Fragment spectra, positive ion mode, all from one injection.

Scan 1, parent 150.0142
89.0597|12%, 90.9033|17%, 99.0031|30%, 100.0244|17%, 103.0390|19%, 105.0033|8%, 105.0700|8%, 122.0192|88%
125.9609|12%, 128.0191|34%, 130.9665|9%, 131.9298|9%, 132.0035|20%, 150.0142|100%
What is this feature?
Mass differences fit H2O to 132.0035, CO to 122.0192. Eluted at 74 s.

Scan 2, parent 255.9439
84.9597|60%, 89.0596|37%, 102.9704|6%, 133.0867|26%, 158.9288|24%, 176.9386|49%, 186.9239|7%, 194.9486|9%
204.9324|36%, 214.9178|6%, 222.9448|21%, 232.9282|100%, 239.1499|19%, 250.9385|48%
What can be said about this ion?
Reads as inorganic or metal-containing ion. Eluted at 77 s.

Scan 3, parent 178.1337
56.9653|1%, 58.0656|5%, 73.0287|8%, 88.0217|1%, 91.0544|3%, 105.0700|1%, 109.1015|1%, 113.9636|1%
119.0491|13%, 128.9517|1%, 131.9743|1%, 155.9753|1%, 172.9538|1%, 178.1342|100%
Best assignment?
Ion formula probably C10H16N3+. The call may need more than this one scan. Eluted at 80 s.

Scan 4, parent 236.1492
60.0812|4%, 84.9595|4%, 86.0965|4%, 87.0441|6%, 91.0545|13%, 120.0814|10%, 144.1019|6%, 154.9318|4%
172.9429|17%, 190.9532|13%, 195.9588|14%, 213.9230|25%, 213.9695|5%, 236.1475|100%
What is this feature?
Fragments with one fitting formula: 120.0814 C8H10N+, 87.0441 C4H7O2+, 86.0965 C5H12N+, 60.0812 C3H10N+. Often a marker: 120.0814 (phenylalanine immonium), 86.0965 (leucine or isoleucine immonium); isomers are possible. Eluted at 81 s.

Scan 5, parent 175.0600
69.0338|92% (C4H5O+ (loss of C3H6O4)), 71.0495|17% (C4H7O+ (loss of C3H4O4)), 81.0336|18% (C5H5O+ (loss of C2H6O4)), 83.0492|85% (C5H7O+ (loss of C2H4O4)), 85.0285|40% (C4H5O2+ (loss of C3H6O3)), 87.0441|61% (C4H7O2+ (loss of C3H4O3)), 92.9000|31%, 99.0441|20% (C5H7O2+ (loss of C2H4O3))
103.0391|21% (C4H7O3+ (loss of C3H4O2)), 111.0443|35% (C6H7O2+ (loss of CH2O2 + H2O)), 129.0549|23% (C6H9O3+ (loss of CH2O2)), 133.9272|37%, 147.0649|48% (C6H11O4+ (loss of CO)), 151.9374|100%
Identity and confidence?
Ion C7H11O5+, likely [M+H]+ of C7H10O5; structure open. Eluted at 83 s.
Candidates, with the chance of each: O=COC1COC2C(O)COC12 as [M+H]+ 0.41; [2-(3,4-dihydroxyoxolan-2-yl)-2-hydroxyethyl] formate, O=COCC(O)C1OCC(O)C1O as [M+H-H2O]+ 0.06; 3,5,10,11-tetraoxatricyclo[6.2.1.02,6]undecan-7-ol, OC1C2COC(O2)C2OCOC12 as [M+H]+ 0.06; not listed 0.47

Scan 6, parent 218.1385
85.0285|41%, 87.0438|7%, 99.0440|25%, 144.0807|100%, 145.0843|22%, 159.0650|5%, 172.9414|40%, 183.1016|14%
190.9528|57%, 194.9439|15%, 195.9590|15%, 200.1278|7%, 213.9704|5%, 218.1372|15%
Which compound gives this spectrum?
Ion C10H20NO4+, likely [M+NH4]+ of C10H16O4; structure open. Eluted at 83 s.

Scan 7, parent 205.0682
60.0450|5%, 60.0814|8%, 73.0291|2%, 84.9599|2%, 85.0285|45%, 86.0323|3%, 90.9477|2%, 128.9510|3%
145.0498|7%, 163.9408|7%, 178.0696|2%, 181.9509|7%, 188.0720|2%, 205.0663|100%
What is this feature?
Fragments with one fitting formula: 60.0450 C2H6NO+. Eluted at 83 s.

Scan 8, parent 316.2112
84.0808|5% (C5H10N+), 85.0649|7% (C5H9O+), 86.0965|5% (C5H12N+), 102.0913|38% (C5H12NO+), 115.0392|7% (C5H7O3+), 123.1168|12% (C9H15+ (loss of C7H15NO5)), 152.0319|10%, 159.0652|20% (C7H11O4+ (loss of C9H19NO))
176.0919|23% (C7H14NO4+ (loss of C9H16O)), 188.0681|25%, 216.1231|81% (C10H18NO4+ (loss of C6H12O)), 217.1259|4%, 299.0997|8%, 316.2115|100% (C16H30NO5+ precursor)
Best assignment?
Tentatively COC(=O)CCC(=O)OCCN1C(C)(C)CC(O)CC1(C)C (C16H29NO5, [M+H]+). Eluted at 85 s.
Candidates for C16H29NO5 [M+H]+, with the chance of each: COC(=O)CCC(=O)OCCN1C(C)(C)CC(O)CC1(C)C 0.62; C=C(CC(=O)OC)OOCCN1C(C)(C)CC(O)CC1(C)C 0.06; COC(=O)CCC(=O)OCCN1C(C)(C)CCC(O)C1(C)C 0.03; not listed 0.29

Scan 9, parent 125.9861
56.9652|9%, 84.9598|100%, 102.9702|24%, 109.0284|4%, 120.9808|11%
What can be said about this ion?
Reads as calcium adduct ion (CaC3H4NO2+). Eluted at 86 s.

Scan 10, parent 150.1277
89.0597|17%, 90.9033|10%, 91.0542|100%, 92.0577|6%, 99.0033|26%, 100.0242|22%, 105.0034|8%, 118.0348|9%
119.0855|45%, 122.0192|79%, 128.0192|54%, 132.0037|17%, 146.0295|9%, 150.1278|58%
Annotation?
Composition C10H16N+; not identified further. Eluted at 87 s.

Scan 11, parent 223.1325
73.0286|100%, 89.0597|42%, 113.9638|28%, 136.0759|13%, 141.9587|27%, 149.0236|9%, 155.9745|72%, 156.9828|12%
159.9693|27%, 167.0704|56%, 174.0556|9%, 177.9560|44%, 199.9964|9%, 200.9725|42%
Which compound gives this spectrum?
Ion formula probably C13H19O3+. Some main peaks are unassigned, so the spectrum may be mixed. Eluted at 87 s.

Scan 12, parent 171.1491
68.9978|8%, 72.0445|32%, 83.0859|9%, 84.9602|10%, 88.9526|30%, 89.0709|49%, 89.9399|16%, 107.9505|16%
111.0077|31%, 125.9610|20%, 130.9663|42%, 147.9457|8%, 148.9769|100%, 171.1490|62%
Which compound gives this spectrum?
Ion formula probably C9H19N2O+. Some main peaks are unassigned, so the spectrum may be mixed. Eluted at 88 s.

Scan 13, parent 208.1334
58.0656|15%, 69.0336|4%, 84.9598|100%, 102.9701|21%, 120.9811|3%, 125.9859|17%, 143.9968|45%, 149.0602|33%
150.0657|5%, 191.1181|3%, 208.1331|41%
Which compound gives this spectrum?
Ion formula probably C12H18NO2+. Some main peaks are unassigned, so the spectrum may be mixed. Eluted at 88 s.

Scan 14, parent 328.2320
73.0288|17% (C3H5O2+), 80.9478|3%, 85.9682|3%, 89.0597|100% (C4H9O2+), 112.0368|4%, 133.0858|61% (C6H13O3+ (loss of C8H21NO4)), 170.0192|4%, 177.1122|19% (C8H17O4+ (loss of C6H17NO3))
248.7983|4%, 255.8737|4%, 283.1752|62% (C12H27O7+ (loss of C2H7N)), 305.2487|4%
Best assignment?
Ion C14H34NO7+, likely [M+NH4]+ of C14H30O7; structure open. Class: Organooxygen compounds. Eluted at 88 s.
Candidates for C14H30O7 [M+NH4]+, with the chance of each: CCOCCOCCOCCOCCOCCOCCO 0.57; not listed 0.43

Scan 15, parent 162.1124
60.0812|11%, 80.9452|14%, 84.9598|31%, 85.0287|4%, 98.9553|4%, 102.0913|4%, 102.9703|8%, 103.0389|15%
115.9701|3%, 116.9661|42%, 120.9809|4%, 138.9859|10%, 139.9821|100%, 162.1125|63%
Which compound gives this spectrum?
Composition C7H16NO3+; not identified further. Some main peaks are unassigned, so the spectrum may be mixed. Eluted at 89 s.

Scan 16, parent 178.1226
56.9653|5%, 57.0339|16% (C3H5O+ (loss of C8H11N)), 58.0656|26% (C3H8N+ (loss of C8H8O)), 73.0286|40%, 81.0336|5% (C5H5O+ (loss of C6H11N)), 88.0215|12%, 89.0596|10%, 91.0544|22% (C7H7+ (loss of C4H9NO))
105.0698|13% (C8H9+ (loss of C3H7NO)), 107.0489|5% (C7H7O+ (loss of C4H9N)), 119.0490|59% (C8H7O+ (loss of C3H9N)), 131.9743|10%, 161.0955|5% (C11H13O+ (loss of NH3)), 178.1220|100% (C11H16NO+ precursor)
Best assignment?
Ion formula probably C11H16NO+. Eluted at 89 s.
Candidates for C11H16NO [M]+, with the chance of each: trimethyl(phenacyl)azanium, C[N+](C)(C)CC(=O)c1ccccc1 0.13; (2-formylphenyl)methyl-trimethylazanium, C[N+](C)(C)Cc1ccccc1C=O 0.13; (3-formylphenyl)methyl-trimethylazanium, C[N+](C)(C)Cc1cccc(C=O)c1 0.05; (4-formylphenyl)methyl-trimethylazanium, C[N+](C)(C)Cc1ccc(C=O)cc1 0.05; not listed 0.64

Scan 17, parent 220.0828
86.0965|2%, 87.0439|2% (C4H7O2+ (loss of C5H3N5)), 90.9766|12%, 159.0664|4% (C8H7N4+ (loss of CH3NO2)), 160.0505|2% (C8H6N3O+ (loss of CH4N2O)), 161.0601|2%, 175.0617|5% (C8H7N4O+ (loss of CH3NO)), 177.0767|4% (C8H9N4O+ (loss of HNCO))
178.0719|2% (C7H8N5O+ (loss of C2H2O)), 185.0459|6% (C9H5N4O+ (loss of H2O + NH3)), 192.0880|12% (C8H10N5O+ (loss of CO)), 202.0722|16% (C9H8N5O+ (loss of H2O)), 202.1226|2%, 220.0830|100% (C9H10N5O2+ precursor)
Best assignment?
[M+H]+ of C9H9N5O2; a weak lead is 2-amino-6-propanoyl-3H-pteridin-4-one, CCC(=O)c1cnc2nc(N)[nH]c(=O)c2n1 or something close to it. Eluted at 91 s.
Candidates for C9H9N5O2 [M+H]+, with the chance of each: 2-amino-6-propanoyl-3H-pteridin-4-one, CCC(=O)c1cnc2nc(N)[nH]c(=O)c2n1 0.11; not listed 0.89

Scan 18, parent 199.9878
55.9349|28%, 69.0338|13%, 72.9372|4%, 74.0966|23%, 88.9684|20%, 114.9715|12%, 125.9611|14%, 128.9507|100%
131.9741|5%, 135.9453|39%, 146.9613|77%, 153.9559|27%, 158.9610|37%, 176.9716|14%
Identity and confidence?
Reads as inorganic or metal-containing ion. Eluted at 95 s.

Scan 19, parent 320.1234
88.0395|8% (C3H6NO2+), 120.0574|8%, 130.0653|29% (C9H8N+ (loss of C6H10N2O5)), 132.0804|7% (C9H10N+ (loss of C6H8N2O5)), 143.0447|10% (C5H7N2O3+ (loss of C10H11NO2)), 146.0601|19% (C9H8NO+ (loss of C6H10N2O4)), 159.0917|7% (C10H11N2+ (loss of C5H7NO5)), 188.0706|100% (C11H10NO2+ (loss of C4H8N2O3))
205.0970|32% (C11H13N2O2+ (loss of C4H5NO3)), 240.0678|7%, 274.1176|17% (C14H16N3O3+ (loss of CH2O2)), 285.0863|9% (C15H13N2O4+ (loss of H2O + NH3)), 314.8740|6%, 320.1243|10% (C15H18N3O5+ precursor)
Which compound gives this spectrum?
[M+H]+ of C15H17N3O5; a weak lead is aspartyltryptophan, NC(CC(=O)O)C(=O)NC(Cc1c[nH]c2ccccc12)C(=O)O or something close to it. Class: Carboxylic acids and derivatives. Eluted at 96 s.
Candidates for C15H17N3O5 [M+H]+, with the chance of each: aspartyltryptophan, NC(CC(=O)O)C(=O)NC(Cc1c[nH]c2ccccc12)C(=O)O 0.57; NC(CC(=O)NC(Cc1c[nH]c2ccccc12)C(=O)O)C(=O)O 0.04; not listed 0.39

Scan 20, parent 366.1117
72.0813|3% (C4H10N+), 86.0965|4% (C5H12N+), 90.9767|5%, 98.9749|3% (H3O4S+), 122.0543|3%, 204.1089|3%, 263.0844|51% (C13H15N2O2S+ (loss of C3H5NO3)), 264.0868|4%
366.1124|100% (C16H20N3O5S+ precursor)
Best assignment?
Ion C16H20N3O5S+, likely [M+H]+ of C16H19N3O5S; structure open. Class: Carboxylic acids and derivatives. A better scan would help confirm this. Eluted at 96 s.

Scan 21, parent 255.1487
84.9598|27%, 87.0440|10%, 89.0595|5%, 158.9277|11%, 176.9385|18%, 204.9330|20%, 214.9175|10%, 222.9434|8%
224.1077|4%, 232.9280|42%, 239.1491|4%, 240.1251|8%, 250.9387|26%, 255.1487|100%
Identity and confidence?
Fragments with one fitting formula: 89.0595 C4H9O2+. Eluted at 97 s.

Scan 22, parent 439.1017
81.0336|9% (C5H5O+), 99.0440|20% (C5H7O2+), 182.0231|6%, 243.0883|35%, 275.8372|6%, 323.1123|11%, 334.0969|9% (C15H17N3O4P+ (loss of C2H3NO4)), 341.1258|28% (C17H17N4O4+ (loss of H3PO4))
359.1356|10% (C17H19N4O5+ (loss of HPO3)), 396.0959|13% (C16H19N3O7P+ (loss of HNCO)), 403.0814|6% (C17H16N4O6P+ (loss of 2 H2O)), 421.0876|20%, 433.4527|6%, 439.1020|100% (C17H20N4O8P+ precursor)
What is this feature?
Ion C17H20N4O8P+, likely [M+H]+ of C17H19N4O8P; structure open. Class: Pteridines and derivatives. Eluted at 98 s.
Candidates, with the chance of each: Cc1cc2nc3c(O)nc(=O)nc-3n(CC(O)C(O)C3COP(=O)(O)O3)c2cc1C as [M+H]+ 0.14; flavin mononucleotide, Cc1cc2nc3c(O)nc(=O)nc-3n(CC(O)C(O)C(O)COP(=O)(O)O)c2cc1C as [M+H-H2O]+ 0.04; Cc1cc2nc3c(=O)[nH]c(=O)nc-3n(CC(O)C3OP(=O)(O)OCC3O)c2cc1C as [M+H]+ (in silico) 0.03; not listed 0.79

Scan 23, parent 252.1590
57.0340|5% (C3H5O+ (loss of C11H17NO2)), 58.0656|8% (C3H8N+ (loss of C11H14O3)), 84.0444|20% (C4H6NO+ (loss of C10H16O2)), 84.9598|8%, 120.0809|50% (C8H10N+ (loss of C6H12O3)), 130.0498|6% (C5H8NO3+ (loss of C9H14)), 145.1023|6%, 208.2041|5%
209.0523|23%, 210.9512|8%, 218.0578|12%, 234.1494|13% (C14H20NO2+ (loss of H2O)), 246.9227|6%, 252.1595|100% (C14H22NO3+ precursor)
Annotation?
Ion formula probably C14H22NO3+. Eluted at 98 s.

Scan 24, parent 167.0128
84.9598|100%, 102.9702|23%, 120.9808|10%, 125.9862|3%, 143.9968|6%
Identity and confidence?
Reads as inorganic or metal-containing ion. Eluted at 99 s.

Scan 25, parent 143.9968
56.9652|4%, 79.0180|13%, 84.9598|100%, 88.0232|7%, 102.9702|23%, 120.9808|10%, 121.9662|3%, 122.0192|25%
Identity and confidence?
Reads as inorganic or metal-containing ion. A better scan would help confirm this. Eluted at 100 s.

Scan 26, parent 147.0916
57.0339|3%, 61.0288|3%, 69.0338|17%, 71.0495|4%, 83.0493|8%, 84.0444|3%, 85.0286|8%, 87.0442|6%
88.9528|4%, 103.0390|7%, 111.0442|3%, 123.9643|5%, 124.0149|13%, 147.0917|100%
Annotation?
Unassigned. Eluted at 100 s.

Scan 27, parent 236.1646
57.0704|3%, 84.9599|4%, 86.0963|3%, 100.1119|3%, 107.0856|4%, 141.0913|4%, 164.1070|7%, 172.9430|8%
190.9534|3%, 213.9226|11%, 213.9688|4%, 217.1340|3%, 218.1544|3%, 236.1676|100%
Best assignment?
Mass differences fit H2O to 218.1544. Fragments with one fitting formula: 141.0913 C8H13O2+, 107.0856 C8H11+, 100.1119 C6H14N+, 86.0963 C5H12N+, 57.0704 C4H9+. Often a marker: 86.0963 (leucine or isoleucine immonium); isomers are possible. Eluted at 101 s.

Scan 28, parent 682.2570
84.0445|23% (C4H6NO+), 102.0549|18% (C4H8NO2+), 120.0808|77% (C8H10N+), 130.0500|38% (C5H8NO3+), 166.0863|100% (C9H12NO2+), 168.0655|18% (C8H10NO3+), 186.0914|23% (C12H12NO+), 196.0606|9% (C9H10NO4+)
232.0968|18% (C13H14NO3+), 241.0819|26% (C10H13N2O5+), 259.0920|16% (C10H15N2O6+), 295.1283|41% (C14H19N2O5+), 424.1721|17% (C19H26N3O8+), 553.2161|10% (C24H33N4O11+ (loss of C5H7NO3))
Which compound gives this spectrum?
Tentatively NC(CCC(=O)NC(CCC(=O)NC(CCC(=O)NC(CCC(=O)NC(Cc1ccccc1)C(=O)O)C(=O)O)C(=O)O)C(=O)O)C(=O)O (C29H39N5O14, [M+H]+). Class: Carboxylic acids and derivatives. Eluted at 102 s.
Candidates for C29H39N5O14 [M+H]+, with the chance of each: NC(CCC(=O)NC(CCC(=O)NC(CCC(=O)NC(CCC(=O)NC(Cc1ccccc1)C(=O)O)C(=O)O)C(=O)O)C(=O)O)C(=O)O 0.60; not listed 0.40

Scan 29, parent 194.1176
58.0656|18% (C3H8N+ (loss of C8H8O2)), 59.0496|3% (C3H7O+ (loss of C8H9NO)), 89.0598|5%, 107.0492|3% (C7H7O+ (loss of C4H9NO)), 121.0649|2% (C8H9O+ (loss of C3H7NO)), 134.0964|6% (C9H12N+ (loss of C2H4O2)), 135.0441|51% (C8H7O2+ (loss of C3H9N)), 136.0476|3%
170.9731|2%, 194.1176|100% (C11H16NO2+ precursor)
What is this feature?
Tentatively (4-carboxyphenyl)methyl-trimethylazanium, C[N+](C)(C)Cc1ccc(C(=O)O)cc1 (C11H16NO2, [M]+). Eluted at 103 s.
Candidates for C11H16NO2 [M]+, with the chance of each: (4-carboxyphenyl)methyl-trimethylazanium, C[N+](C)(C)Cc1ccc(C(=O)O)cc1 0.55; (3-carboxyphenyl)methyl-trimethylazanium, C[N+](C)(C)Cc1cccc(C(=O)O)c1 0.06; not listed 0.39

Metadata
Source given for the study: environmental samples
MS platform: Q Exactive
Preparation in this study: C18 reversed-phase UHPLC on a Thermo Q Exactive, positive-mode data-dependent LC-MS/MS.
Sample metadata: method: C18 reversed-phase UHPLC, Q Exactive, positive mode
Dataset: EMP 500 Metabolomics
Accession: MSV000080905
